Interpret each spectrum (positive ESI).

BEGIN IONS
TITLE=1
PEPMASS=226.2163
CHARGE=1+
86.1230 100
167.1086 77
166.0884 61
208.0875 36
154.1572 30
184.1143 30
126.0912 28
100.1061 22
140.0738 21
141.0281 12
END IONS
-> Tentative composition C14H28NO+. A better scan would help confirm this. Some main peaks are unassigned, so the spectrum may be mixed. tR 6.4 min.

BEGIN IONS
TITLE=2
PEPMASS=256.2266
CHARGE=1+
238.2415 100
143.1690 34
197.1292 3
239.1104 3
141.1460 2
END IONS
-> Tentative composition C15H30NO2+. A better scan would help confirm this. Some main peaks are unassigned, so the spectrum may be mixed. tR 6.2 min.

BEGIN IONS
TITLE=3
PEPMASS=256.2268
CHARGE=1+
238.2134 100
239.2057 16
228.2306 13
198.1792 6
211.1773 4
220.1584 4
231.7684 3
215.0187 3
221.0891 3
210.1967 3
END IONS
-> Tentative composition C15H30NO2+. tR 3.3 min.

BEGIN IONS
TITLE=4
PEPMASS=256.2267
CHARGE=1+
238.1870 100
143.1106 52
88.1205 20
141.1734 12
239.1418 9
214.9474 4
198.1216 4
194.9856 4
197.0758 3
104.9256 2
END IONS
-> Tentative composition C15H30NO2+. A better scan would help confirm this. Some main peaks are unassigned, so the spectrum may be mixed. tR 3.8 min.

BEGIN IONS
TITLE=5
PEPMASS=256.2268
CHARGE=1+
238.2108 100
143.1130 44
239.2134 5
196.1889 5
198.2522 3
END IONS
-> Tentative composition C15H30NO2+. Some main peaks are unassigned, so the spectrum may be mixed. tR 5.1 min.

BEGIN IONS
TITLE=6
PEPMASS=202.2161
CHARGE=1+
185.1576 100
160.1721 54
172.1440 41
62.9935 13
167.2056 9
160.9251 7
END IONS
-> Tentative composition C12H28NO+. Some main peaks are unassigned, so the spectrum may be mixed. tR 4.4 min.

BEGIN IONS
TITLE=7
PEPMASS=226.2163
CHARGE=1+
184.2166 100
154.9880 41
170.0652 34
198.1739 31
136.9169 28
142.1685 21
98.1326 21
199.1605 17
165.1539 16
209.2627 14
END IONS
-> Tentative composition C14H28NO+. This ion alone may not settle the call. Some main peaks are unassigned, so the spectrum may be mixed. tR 4.4 min.

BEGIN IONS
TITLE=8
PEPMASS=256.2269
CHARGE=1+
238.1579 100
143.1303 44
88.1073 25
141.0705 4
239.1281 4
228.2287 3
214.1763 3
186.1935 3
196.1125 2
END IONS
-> Tentative composition C15H30NO2+. Some main peaks are unassigned, so the spectrum may be mixed. tR 5.8 min.

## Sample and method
Instrument: LTQ Velos ETD
Run type: blank
Method: LC-MS/MS lipidomics positive mode
Title: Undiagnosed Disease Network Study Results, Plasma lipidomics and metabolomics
